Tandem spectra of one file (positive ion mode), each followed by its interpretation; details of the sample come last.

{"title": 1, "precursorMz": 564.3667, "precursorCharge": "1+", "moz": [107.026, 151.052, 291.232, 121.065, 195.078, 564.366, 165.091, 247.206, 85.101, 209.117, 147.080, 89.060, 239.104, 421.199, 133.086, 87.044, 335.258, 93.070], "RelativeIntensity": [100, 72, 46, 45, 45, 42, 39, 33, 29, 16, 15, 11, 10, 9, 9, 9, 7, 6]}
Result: Formula candidates: C28H55NO8P+, score 0.53. The first would be C28H54NO8P as [M+H]+. Assuming C28H55NO8P+: fragments: 421.199 C19H34O8P+, 335.258 C21H35O3+, 291.232 C19H31O2+, 247.206 C17H27O+, 239.104 C9H20O5P+, 209.117 C12H17O3+, 195.078 C7H16O4P+, 165.091 C10H13O2+, 151.052 C5H12O3P+, 147.080 C10H11O+, 121.065 C8H9O+, 93.070 C7H9+, 87.044 C4H7O2+, 85.101 C6H13+. Elutes at 11.1 min.

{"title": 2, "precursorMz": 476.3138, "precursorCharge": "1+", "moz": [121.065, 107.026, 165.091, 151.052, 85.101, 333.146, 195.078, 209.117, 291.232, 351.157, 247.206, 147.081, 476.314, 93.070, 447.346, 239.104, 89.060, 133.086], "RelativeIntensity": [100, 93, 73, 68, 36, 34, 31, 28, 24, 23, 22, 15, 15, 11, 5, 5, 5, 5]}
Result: Formula candidates: C24H47NO6P+, score 0.62. The first would be C24H46NO6P as [M+H]+. Assuming C24H47NO6P+: fragment formulas: 333.146 C15H26O6P+, 291.232 C19H31O2+, 247.206 C17H27O+, 239.104 C9H20O5P+, 209.117 C12H17O3+, 195.078 C7H16O4P+, 165.091 C10H13O2+, 151.052 C5H12O3P+, 147.081 C10H11O+, 121.065 C8H9O+, 93.070 C7H9+, 85.101 C6H13+. Elutes at 11.1 min.

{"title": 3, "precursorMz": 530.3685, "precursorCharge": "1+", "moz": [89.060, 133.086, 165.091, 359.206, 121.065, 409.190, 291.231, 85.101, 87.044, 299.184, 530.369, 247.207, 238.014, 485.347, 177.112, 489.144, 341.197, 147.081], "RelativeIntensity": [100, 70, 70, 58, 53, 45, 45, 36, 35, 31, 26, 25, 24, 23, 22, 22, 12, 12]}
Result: Losses from the precursor: CH3NO to 485.347. Formula candidates: C28H52NO8+, score 0.61. Assuming C28H52NO8+: fragment formulas: 485.347 C27H49O7+, 359.206 C18H31O7+, 341.197 C18H29O6+, 291.231 C19H31O2+, 247.207 C17H27O+, 165.091 C10H13O2+, 147.081 C10H11O+, 121.065 C8H9O+, 87.044 C4H7O2+, 85.101 C6H13+. Elutes at 10.9 min.

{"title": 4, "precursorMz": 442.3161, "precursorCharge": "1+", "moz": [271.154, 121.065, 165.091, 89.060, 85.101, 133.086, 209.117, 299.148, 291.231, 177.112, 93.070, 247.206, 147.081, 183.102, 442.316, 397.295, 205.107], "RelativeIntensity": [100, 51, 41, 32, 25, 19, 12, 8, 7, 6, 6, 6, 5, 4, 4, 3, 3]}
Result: C24H44NO6+; most likely C24H40O6 as [M+NH4]+. No structure assigned. Elutes at 11.0 min.
Peak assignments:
m/z 85.101 C6H13+
m/z 93.070 C7H9+
m/z 121.065 C8H9O+
m/z 147.081 C10H11O+
m/z 165.091 C10H13O2+
m/z 183.102 C10H15O3+
m/z 209.117 C12H17O3+
m/z 247.206 C17H27O+
m/z 271.154 C14H23O5+
m/z 291.231 C19H31O2+
m/z 299.148 C15H23O6+
m/z 442.316 C24H44NO6+ precursor

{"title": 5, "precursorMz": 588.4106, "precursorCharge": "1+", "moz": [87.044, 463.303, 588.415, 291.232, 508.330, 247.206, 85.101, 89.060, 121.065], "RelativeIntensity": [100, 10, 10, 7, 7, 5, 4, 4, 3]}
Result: [M+NH4]+ of C31H54O9; best candidate, uncertain: CCCCCCCCCc1ccc(OCCOCCOCCOCCOCCOCCOCCOC(C)=O)cc1. Class: Phenol ethers. Elutes at 11.0 min.
Ranked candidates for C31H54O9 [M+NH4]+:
CCCCCCCCCc1ccc(OCCOCCOCCOCCOCCOCCOCCOC(C)=O)cc1: 61%
CCCCCCCCCc1ccc(OCCOCCOCCOCCOCCOCCOCCOCC=O)cc1: 4%
CCCCCCCCCc1ccc(OCCOCCOCCOCCOCCOCCOCCCC(=O)O)cc1: 4%
something else: 31%
Peak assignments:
m/z 85.101 C6H13+
m/z 87.044 C4H7O2+
m/z 247.206 C17H27O+
m/z 291.232 C19H31O2+
m/z 588.415 C31H58NO9+ precursor

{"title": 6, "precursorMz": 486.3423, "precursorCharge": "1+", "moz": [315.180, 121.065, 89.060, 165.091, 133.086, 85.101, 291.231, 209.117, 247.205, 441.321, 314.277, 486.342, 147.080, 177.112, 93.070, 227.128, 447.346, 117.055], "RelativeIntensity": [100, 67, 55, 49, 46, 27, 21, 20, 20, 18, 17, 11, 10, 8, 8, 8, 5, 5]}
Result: C26H48NO7+; most likely C26H44O7 as [M+NH4]+. No structure assigned. Elutes at 10.9 min.
Ranked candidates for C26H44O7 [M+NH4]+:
CCCCCCCCCc1ccc(OCCOCCOCCOCCOCCC(=O)O)cc1: 13%
something else: 87%
Peak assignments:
m/z 85.101 C6H13+
m/z 93.070 C7H9+
m/z 117.055 C5H9O3+
m/z 121.065 C8H9O+
m/z 147.080 C10H11O+
m/z 165.091 C10H13O2+
m/z 209.117 C12H17O3+
m/z 227.128 C12H19O4+
m/z 247.205 C17H27O+
m/z 291.231 C19H31O2+
m/z 315.180 C16H27O6+
m/z 441.321 C25H45O6+ loss of CH3NO
m/z 486.342 C26H48NO7+ precursor

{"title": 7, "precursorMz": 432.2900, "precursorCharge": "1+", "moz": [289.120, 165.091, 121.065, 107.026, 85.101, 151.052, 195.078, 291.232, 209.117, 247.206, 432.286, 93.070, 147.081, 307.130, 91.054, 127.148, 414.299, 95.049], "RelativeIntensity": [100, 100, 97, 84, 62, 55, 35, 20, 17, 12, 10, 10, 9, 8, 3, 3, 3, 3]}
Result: By mass alone: 121.065 C8H9O+, 93.070 C7H9+, 85.101 C6H13+. Elutes at 11.2 min.

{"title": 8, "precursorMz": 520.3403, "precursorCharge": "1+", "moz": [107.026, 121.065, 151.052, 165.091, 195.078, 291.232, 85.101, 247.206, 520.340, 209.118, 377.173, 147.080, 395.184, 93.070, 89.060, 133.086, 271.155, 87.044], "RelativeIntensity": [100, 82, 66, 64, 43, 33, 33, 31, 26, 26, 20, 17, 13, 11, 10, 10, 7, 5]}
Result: By mass alone: 133.086 C6H13O3+, 121.065 C8H9O+, 93.070 C7H9+, 89.060 C4H9O2+, 87.044 C4H7O2+, 85.101 C6H13+. Formula candidates: C26H51NO7P+, score 0.45. Elutes at 11.1 min.

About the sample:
Source given for the study: environmental samples
Mass spectrometer: Q Exactive
Extract: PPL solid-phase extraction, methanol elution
Material: seawater dissolved organic matter
Latitude and longitude as deposited: 34.85 N, 121.56 W
Method: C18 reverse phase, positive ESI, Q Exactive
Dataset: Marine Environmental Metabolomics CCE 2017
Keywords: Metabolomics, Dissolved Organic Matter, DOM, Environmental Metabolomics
